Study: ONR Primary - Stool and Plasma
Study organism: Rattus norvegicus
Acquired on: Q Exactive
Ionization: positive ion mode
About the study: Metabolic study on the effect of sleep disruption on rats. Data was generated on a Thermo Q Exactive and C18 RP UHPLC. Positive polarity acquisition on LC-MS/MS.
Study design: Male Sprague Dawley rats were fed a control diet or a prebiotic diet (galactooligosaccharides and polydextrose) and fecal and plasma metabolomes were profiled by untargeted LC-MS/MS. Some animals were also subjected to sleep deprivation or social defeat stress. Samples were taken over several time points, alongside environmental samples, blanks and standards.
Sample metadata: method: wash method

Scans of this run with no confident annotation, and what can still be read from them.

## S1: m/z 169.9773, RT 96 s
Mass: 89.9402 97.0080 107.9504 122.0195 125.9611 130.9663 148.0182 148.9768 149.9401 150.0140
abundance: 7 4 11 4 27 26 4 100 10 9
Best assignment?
Reads as inorganic or metal-containing ion. Confidence 0.80.

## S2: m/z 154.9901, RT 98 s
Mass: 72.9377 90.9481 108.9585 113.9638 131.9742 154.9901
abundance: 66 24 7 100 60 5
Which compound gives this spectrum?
Reads as inorganic or metal-containing ion. Confidence 0.80.

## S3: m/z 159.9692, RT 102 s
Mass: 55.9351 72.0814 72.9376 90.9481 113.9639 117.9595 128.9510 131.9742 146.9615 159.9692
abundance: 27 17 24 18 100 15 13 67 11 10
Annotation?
Reads as inorganic or metal-containing ion. Confidence 0.80.

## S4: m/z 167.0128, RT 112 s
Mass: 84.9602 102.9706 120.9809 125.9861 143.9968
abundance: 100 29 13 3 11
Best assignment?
Reads as inorganic or metal-containing ion. Confidence 0.80.

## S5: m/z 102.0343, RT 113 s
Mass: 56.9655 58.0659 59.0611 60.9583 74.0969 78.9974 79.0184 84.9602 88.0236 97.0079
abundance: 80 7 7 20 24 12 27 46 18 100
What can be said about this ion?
No formula scored well. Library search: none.

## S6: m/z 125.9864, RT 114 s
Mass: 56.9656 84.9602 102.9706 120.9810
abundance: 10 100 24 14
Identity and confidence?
Reads as calcium adduct ion (CaC3H4NO2+). Confidence 0.65.

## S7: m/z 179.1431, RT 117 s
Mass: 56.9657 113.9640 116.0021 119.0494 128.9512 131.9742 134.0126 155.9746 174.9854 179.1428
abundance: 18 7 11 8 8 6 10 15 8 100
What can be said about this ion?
Ion formula probably C12H19O+. This scan alone may not settle the call.

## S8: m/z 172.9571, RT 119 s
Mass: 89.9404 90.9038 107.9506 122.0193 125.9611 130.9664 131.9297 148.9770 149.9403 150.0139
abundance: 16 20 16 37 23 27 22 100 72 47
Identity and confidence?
Reads as inorganic or metal-containing ion. Confidence 0.80.
